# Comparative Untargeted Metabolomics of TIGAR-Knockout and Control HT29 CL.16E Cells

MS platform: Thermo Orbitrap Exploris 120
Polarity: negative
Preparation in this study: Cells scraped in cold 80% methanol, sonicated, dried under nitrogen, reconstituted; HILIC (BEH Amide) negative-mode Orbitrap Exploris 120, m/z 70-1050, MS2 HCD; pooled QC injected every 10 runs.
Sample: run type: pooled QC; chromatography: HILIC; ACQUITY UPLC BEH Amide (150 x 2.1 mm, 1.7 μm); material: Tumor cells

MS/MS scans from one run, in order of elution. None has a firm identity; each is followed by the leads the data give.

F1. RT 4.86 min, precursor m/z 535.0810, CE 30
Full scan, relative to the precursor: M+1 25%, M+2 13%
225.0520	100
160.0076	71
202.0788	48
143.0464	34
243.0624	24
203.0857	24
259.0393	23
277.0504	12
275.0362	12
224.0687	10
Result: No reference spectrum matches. No confident formula. Small ions: 143.0464 C5H7N2O3-.

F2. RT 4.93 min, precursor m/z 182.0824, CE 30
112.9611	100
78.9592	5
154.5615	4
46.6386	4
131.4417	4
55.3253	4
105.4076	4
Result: Ion formula C9H12NO3-; adduct and structure open. This ion alone may not settle the call. Much of the strong signal is not assigned to this ion. The spectrum may be mixed.

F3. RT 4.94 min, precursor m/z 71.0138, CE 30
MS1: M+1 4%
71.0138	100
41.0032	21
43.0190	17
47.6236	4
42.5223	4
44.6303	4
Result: Likely formula C3H4O2 ([M-H]-, ion C3H3O2-). (p = 0.95).
Chance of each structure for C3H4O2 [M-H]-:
Acrylic acid, C=CC(=O)O (0.36)
not listed (0.64)
Peak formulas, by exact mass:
71.0138 precursor
43.0190 C2H3O- (loss of CO)
41.0032 C2HO- (loss of CH2O)

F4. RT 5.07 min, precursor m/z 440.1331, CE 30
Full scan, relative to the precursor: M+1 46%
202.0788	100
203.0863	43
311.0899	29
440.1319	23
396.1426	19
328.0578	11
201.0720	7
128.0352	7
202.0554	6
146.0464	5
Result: Ion formula C19H18N7O6-; adduct and structure open. This scan alone may not settle the call. (p = 0.98).
Peak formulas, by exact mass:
440.1319 precursor
396.1426 C18H18N7O4- (loss of CO2)
311.0899 C14H11N6O3-
128.0352 C5H6NO3-

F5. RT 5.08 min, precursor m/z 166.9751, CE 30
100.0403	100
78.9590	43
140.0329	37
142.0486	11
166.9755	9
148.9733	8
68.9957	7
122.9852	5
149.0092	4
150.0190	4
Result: Likely formula C3H5O6P ([M-H]-, ion C3H4O6P-). Much of the strong signal is not assigned to this ion.

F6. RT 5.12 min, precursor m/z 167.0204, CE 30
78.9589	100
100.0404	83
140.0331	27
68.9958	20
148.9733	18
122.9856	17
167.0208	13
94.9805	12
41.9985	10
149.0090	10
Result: Likely inorganic or metal-containing ion. This scan alone may not settle the call. (p = 0.78)

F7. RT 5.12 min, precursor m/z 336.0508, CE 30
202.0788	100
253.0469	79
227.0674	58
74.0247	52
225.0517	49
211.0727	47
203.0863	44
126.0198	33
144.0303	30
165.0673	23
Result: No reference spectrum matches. No confident formula. Small ions: 144.0303 C5H6NO4-, 126.0198 C5H4NO3-, 74.0247 C2H4NO2-. Possible markers: 74.0247 (glycinate).

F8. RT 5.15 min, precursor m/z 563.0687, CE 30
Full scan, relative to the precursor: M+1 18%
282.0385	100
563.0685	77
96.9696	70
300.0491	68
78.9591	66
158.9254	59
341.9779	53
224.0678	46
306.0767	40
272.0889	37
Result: Likely formula C16H26N2O16P2 ([M-H]-, ion C16H25N2O16P2-). (p = 0.87).
Peak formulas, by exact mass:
563.0685 precursor
341.9779 C8H10NO10P2-
306.0767 C14H15N2O4P-•
300.0491 C8H15NO9P-
282.0385 C8H13NO8P-
96.9696 H2O4P-
78.9591 O3P-

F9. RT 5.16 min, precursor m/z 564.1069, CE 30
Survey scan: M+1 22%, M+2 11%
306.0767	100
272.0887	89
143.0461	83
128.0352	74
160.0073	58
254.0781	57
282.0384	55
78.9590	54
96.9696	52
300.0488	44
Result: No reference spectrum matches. No confident formula. Small ions: 143.0461 C5H7N2O3-, 128.0352 C5H6NO3-.

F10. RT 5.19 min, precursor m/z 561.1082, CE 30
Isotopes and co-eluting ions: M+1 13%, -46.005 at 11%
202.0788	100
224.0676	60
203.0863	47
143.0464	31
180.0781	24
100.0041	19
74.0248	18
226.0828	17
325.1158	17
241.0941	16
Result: Tentative composition C19H25N6O10S2-. This ion alone may not settle the call. (p = 0.65).
Peak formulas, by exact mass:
226.0828 C9H12N3O4-
224.0676 C9H10N3O4-
180.0781 C8H10N3O2-
143.0464 C5H7N2O3-
100.0041 C3H2NO3-
74.0248 C2H4NO2-

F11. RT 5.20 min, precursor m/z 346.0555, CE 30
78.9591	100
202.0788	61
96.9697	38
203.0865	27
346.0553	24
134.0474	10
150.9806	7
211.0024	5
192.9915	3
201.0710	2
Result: Tentative composition C10H13N5O7P-. (p = 0.83).
Peak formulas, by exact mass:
346.0553 precursor
211.0024 C6H4N4O3P-
134.0474 C5H4N5-
96.9697 H2O4P-
78.9591 O3P-

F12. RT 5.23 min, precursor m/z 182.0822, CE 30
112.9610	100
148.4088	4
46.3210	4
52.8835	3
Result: Tentative composition C9H12NO3-. This ion alone may not settle the call. Much of the strong signal is not assigned to this ion.

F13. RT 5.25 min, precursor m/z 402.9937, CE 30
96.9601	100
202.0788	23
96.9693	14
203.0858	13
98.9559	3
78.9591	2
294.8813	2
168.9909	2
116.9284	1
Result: Likely inorganic or metal-containing ion. (p = 0.80)

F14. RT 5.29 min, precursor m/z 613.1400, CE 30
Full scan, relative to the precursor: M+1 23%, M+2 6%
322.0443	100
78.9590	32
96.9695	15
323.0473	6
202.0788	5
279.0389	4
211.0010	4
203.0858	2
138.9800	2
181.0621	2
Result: Likely CMP-N-acetyl-beta-neuraminate, CC(=O)NC1C(O)CC(OP(=O)(O)OCC2OC(n3ccc(N)nc3=O)C(O)C2O)(C(=O)O)OC1C(O)C(O)CO (C20H31N4O16P, [M-H]-). Likely class: Pyrimidine nucleotides. (p = 0.75).
Chance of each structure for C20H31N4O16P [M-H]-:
CMP-N-acetyl-beta-neuraminate, CC(=O)NC1C(O)CC(OP(=O)(O)OCC2OC(n3ccc(N)nc3=O)C(O)C2O)(C(=O)O)OC1C(O)C(O)CO (0.75)
not listed (0.25)
Peak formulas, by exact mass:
322.0443 C9H13N3O8P- (piece *OP(=O)(O)OCC1OC(n2ccc(N)nc2=O)C(O)C1O)
96.9695 H2O4P- dihydrogen phosphate
78.9590 O3P- metaphosphate

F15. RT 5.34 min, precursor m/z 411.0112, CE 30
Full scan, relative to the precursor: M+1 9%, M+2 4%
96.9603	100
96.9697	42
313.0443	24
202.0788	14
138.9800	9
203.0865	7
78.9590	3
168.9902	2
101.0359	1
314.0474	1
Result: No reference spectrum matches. Formula candidates: C8H16N2O13PS- 0.10.

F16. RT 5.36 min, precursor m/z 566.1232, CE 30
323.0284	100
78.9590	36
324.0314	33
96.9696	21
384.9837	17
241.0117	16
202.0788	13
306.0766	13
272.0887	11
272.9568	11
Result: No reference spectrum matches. No confident formula. The spectrum may be mixed.

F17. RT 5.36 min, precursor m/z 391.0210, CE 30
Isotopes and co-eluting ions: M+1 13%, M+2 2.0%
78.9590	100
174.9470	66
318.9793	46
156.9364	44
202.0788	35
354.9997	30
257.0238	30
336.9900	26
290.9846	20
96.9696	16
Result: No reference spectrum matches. Formula candidates: C11H13N4O8P2- 0.24. Losses from the precursor: 2 H2O to 354.9997, 3 H2O to 336.9900.

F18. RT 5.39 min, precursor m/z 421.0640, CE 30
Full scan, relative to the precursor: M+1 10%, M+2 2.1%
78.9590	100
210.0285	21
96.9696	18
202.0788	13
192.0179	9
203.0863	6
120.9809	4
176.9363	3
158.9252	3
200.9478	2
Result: Likely inorganic or metal-containing ion. (p = 0.80)

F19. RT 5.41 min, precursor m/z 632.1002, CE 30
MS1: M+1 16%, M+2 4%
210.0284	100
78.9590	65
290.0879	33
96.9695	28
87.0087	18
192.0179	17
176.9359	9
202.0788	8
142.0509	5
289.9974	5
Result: Likely inorganic or metal-containing ion. (p = 0.80)

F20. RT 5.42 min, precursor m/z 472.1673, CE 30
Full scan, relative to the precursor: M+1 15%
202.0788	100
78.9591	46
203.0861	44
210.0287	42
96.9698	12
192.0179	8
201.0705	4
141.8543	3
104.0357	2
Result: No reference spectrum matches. Formula candidates: C20H31N3O6PS- 0.44.

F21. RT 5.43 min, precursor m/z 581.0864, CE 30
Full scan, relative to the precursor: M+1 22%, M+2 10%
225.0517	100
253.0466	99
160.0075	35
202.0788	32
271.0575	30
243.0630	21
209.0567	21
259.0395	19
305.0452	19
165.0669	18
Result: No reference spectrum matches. No confident formula.

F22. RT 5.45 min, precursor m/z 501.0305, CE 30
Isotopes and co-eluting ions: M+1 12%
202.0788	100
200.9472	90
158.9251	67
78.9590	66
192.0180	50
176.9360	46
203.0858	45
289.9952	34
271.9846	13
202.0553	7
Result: Likely copper adduct ion: CuC11H23N4O12Cl-. (p = 0.56)

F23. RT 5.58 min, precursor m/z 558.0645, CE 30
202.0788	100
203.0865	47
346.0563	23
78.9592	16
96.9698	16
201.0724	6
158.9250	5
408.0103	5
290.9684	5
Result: Tentative composition C15H22N5O14P2-. (p = 0.66).
Chance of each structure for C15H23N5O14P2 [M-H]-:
Adenosine 5'-diphosphoribose, Nc1ncnc2c1ncn2C1OC(COP(=O)(O)OP(=O)(O)OCC2OC(O)C(O)C2O)C(O)C1O (0.29)
1-(5-phospho-ribosyl)-5'-AMP, N=c1c2ncn(C3OC(COP(=O)(O)O)C(O)C3O)c2ncn1C1OC(COP(=O)(O)O)C(O)C1O (0.04)
not listed (0.67)
Peak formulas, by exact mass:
346.0563 C10H13N5O7P-
96.9698 H2O4P-
78.9592 O3P-

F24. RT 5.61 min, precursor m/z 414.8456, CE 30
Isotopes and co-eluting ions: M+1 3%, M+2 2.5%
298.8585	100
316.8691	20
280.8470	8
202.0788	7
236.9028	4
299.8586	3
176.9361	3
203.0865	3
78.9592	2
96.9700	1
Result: Likely inorganic or metal-containing ion. (p = 0.80)

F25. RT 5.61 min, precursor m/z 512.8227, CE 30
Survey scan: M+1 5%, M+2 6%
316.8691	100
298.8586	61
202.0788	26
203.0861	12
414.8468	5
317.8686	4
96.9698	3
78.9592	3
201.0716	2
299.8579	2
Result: Likely inorganic or metal-containing ion. (p = 0.80)

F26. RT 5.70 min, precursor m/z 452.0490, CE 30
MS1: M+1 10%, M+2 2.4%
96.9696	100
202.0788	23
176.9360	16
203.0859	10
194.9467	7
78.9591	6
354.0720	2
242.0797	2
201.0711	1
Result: Likely inorganic or metal-containing ion. (p = 0.80)

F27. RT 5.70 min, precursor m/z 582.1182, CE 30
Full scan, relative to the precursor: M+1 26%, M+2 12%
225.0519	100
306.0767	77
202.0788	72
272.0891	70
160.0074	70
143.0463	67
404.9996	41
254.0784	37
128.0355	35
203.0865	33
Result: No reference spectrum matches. No confident formula. Small ions: 143.0463 C5H7N2O3-, 128.0355 C5H6NO3-.

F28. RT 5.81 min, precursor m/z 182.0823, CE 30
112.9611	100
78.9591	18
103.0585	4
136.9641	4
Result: Tentative composition C9H12NO3-. This ion alone may not settle the call. Much of the strong signal is not assigned to this ion. The spectrum may be mixed.

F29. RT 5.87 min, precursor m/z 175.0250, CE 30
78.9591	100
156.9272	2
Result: Tentative composition C6H7O6-. This ion alone may not settle the call. Much of the strong signal is not assigned to this ion. The spectrum may be mixed.

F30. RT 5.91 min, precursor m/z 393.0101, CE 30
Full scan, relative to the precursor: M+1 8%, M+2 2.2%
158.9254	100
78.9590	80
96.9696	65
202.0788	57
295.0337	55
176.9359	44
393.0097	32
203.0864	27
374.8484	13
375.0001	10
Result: Likely inorganic or metal-containing ion. This scan alone may not settle the call. (p = 0.78)

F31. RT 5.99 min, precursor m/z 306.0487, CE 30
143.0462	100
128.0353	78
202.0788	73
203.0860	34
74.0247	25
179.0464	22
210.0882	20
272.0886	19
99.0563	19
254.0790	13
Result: [M-H]- of C9H14N3O7P; best candidate, uncertain: 2'-deoxycytidine 5'-monophosphate, Nc1ccn(C2CC(O)C(COP(=O)(O)O)O2)c(=O)n1. This scan alone may not settle the call. (p = 0.60) The spectrum may be mixed.
Chance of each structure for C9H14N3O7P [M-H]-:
2'-deoxycytidine 5'-monophosphate, Nc1ccn(C2CC(O)C(COP(=O)(O)O)O2)c(=O)n1 (0.60)
Nc1ccn(C2CC(O)(P(=O)(O)O)C(CO)O2)c(=O)n1 (0.03)
not listed (0.37)
Peak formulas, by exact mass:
210.0882 C9H12N3O3- (loss of HO4P)
179.0464 C8H7N2O3-
143.0462 C5H7N2O3-
128.0353 C5H6NO3-
99.0563 C4H7N2O-
74.0247 C2H4NO2-

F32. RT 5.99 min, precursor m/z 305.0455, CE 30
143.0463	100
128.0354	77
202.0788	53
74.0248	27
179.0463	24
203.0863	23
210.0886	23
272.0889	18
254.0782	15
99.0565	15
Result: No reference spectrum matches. No confident formula. Small ions: 143.0463 C5H7N2O3-, 128.0354 C5H6NO3-, 99.0565 C4H7N2O-, 74.0248 C2H4NO2-. Possible markers: 74.0248 (glycinate). The spectrum may be mixed.

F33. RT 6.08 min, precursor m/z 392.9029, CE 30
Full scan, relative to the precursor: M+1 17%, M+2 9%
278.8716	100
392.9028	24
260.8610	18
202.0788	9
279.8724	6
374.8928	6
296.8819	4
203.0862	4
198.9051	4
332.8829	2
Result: Likely inorganic or metal-containing ion. This scan alone may not settle the call. (p = 0.78)

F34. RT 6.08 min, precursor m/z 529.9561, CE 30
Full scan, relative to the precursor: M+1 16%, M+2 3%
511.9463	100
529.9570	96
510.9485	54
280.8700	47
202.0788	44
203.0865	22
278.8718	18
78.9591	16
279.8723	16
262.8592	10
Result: Likely inorganic or metal-containing ion. (p = 0.80)
